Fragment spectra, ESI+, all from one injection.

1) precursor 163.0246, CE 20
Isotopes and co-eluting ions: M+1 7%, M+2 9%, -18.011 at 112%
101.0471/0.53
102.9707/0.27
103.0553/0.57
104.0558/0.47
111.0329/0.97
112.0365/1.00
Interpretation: Best ion formula, uncertain: C6H11OS2+. Another ion of the same compound would help confirm this. Much of the strong signal is not assigned to this ion. Observed at 21 s.

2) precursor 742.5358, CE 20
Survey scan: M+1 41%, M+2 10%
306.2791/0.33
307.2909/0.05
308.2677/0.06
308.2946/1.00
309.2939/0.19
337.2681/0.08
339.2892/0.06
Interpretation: Fragment formulas: 339.2892 C21H39O3+, 308.2946 C20H38NO+, 306.2791 C20H36NO+. C41H77NO8P+; most likely C41H76NO8P as [M+H]+. No structure assigned. Likely class: Glycerophospholipids. Observed at 222 s.
Possible structures for C41H76NO8P [M+H]+ (probability): CCCCCC=CCC=CCCCCCCCC(=O)OCC(O)COP(=O)(O)OCCNC(=O)CCCCCCCCCC=CCCCCCC 0.30; something else 0.70

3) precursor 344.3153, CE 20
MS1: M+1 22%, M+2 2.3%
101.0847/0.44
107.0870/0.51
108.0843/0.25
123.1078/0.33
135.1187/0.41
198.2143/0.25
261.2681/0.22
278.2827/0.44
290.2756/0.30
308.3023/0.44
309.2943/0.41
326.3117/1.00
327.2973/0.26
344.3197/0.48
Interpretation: Fragments: 278.2827 C19H36N+, 107.0870 C8H11+. Best ion formula, uncertain: C20H42NO3+. Much of the strong signal is not assigned to this ion. Observed at 100 s.

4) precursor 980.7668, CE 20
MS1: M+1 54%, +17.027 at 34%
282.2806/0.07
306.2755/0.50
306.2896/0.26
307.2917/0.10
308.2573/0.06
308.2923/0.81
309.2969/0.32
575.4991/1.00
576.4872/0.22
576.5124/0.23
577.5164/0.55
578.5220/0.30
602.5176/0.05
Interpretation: Main product ions: 578.5220 C33H73NO4P+, 308.2923 C20H38NO+. [M+H]+ of C57H106NO9P; a weak lead is CCCC=CCC=CCCCCCCCC(=O)OC(COC(=O)CCCCCCCCCCCCCCCCC)COP(=O)(O)OCCNC(=O)CCCCCCCCCC=CCCCCCC or something close to it. Likely class: Glycerophospholipids. Observed at 358 s.
Possible structures for C57H106NO9P [M+H]+ (probability): CCCCCC=CCC=CCCCCCCCC(=O)NCCOP(=O)(O)OCC(COC(=O)CCCCCCCCCCCCCCC)OC(=O)CCCCCCCC=CCCCCCCCC 0.09; CCCC=CCC=CCCCCCCCC(=O)OC(COC(=O)CCCCCCCCCCCCCCCCC)COP(=O)(O)OCCNC(=O)CCCCCCCCCC=CCCCCCC 0.06; something else 0.85

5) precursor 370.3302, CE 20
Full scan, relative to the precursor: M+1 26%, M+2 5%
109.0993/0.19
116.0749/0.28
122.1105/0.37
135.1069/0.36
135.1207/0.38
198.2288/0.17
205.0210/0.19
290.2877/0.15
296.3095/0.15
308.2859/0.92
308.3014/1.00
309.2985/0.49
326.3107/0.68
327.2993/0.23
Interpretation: Best ion formula, uncertain: C22H44NO3+. A better scan would help confirm this. Much of the strong signal is not assigned to this ion. Observed at 123 s.

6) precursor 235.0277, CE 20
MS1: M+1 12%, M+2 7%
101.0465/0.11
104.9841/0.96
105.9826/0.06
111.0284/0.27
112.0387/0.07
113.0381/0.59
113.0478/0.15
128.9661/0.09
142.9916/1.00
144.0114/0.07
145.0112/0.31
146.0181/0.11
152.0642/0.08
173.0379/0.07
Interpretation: Best ion formula, uncertain: C9H15OS3+. A better scan would help confirm this. Much of the strong signal is not assigned to this ion. Observed at 23 s.

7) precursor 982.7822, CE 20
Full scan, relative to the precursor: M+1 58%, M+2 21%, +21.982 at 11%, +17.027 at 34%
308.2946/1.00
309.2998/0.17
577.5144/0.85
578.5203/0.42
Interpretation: C57H109NO9P+; most likely C57H108NO9P as [M+H]+. No structure assigned. Likely class: Glycerophospholipids. Observed at 374 s.
Possible structures for C57H108NO9P [M+H]+ (probability): CCCCCCCCC=CCCCCCCCC(=O)NCCOP(=O)(O)OCC(COC(=O)CCCCCCCCCCCCCCC)OC(=O)CCCCCCCC=CCCCCCCCC 0.12; CCCCCCCCC=CCCCCCCCC(=O)NCCOP(=O)(O)OCC(COC(=O)CCCCCCCC=CCCCCCCCC)OC(=O)CCCCCCCCCCCCCCC 0.12; CCCCC=CCCCCCCCC(=O)OC(COC(=O)CCCCCCCCCCCCCCCCCCC)COP(=O)(O)OCCNC(=O)CCCCCCCCCC=CCCCCCC 0.04; something else 0.72

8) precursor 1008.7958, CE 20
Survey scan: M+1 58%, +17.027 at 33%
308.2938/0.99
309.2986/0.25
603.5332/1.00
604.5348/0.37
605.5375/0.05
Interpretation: C59H111NO9P+; most likely C59H110NO9P as [M+H]+. No structure assigned. Likely class: Glycerophospholipids. Observed at 378 s.
Possible structures for C59H110NO9P [M+H]+ (probability): CCCCCCC=CCCCCCCCCCC(=O)NCCOP(=O)(O)OCC(COC(=O)CCCCCCCC=CCCCCCCCC)OC(=O)CCCCCCCC=CCCCCCCCC 0.30; CCCCCCC=CCCCCCCCCCC(=O)NCCOP(=O)(O)OCC(COC(=O)CCCCCCCCCC=CCCCCCCCC)OC(=O)CCCCCCCC=CCCCCCC 0.03; something else 0.67

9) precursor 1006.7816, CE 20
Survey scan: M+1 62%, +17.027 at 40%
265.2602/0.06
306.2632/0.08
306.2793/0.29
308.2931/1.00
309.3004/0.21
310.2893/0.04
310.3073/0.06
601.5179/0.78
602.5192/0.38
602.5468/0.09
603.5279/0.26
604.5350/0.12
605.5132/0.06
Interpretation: Fragment formulas: 601.5179 C39H69O4+, 308.2931 C20H38NO+. C59H109NO9P+; most likely C59H108NO9P as [M+H]+. No structure assigned. Observed at 361 s.
Possible structures for C59H108NO9P [M+H]+ (probability): CCCCCC=CCC=CCCCCCCCC(=O)OC(COC(=O)CCCCCCCC=CCCCCCCCC)COP(=O)(O)OCCNC(=O)CCCCCCCC=CCCCCCCCC 0.26; CCCC=CCC=CCCCCCCCC(=O)OCC(COP(=O)(O)OCCNC(=O)CCCCCCCC=CCCCCCCCC)OC(=O)CCCCCCCCCC=CCCCCCCCC 0.03; something else 0.71

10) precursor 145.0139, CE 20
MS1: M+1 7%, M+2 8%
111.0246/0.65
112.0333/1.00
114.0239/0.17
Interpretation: Best ion formula, uncertain: C6H9S2+. Observed at 21 s.
Possible structures for C6H8S2 [M+H]+ (probability): 3-ethenyl-3,6-dihydrodithiine, C=CC1C=CCSS1 0.12; 3-ethenyl-3,4-dihydrodithiine, C=CC1CC=CSS1 0.05; 2-methyl-5H-1,4-dithiepine, CC1=CSCC=CS1 0.04; something else 0.79

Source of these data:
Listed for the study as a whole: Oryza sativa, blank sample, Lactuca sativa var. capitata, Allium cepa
Acquired on: Waters Xevo G2 Q-Tof
This injection: organism: Allium cepa; tissue: bulb
Title: Food lipidomics for 155 agricultural plant products
Accession: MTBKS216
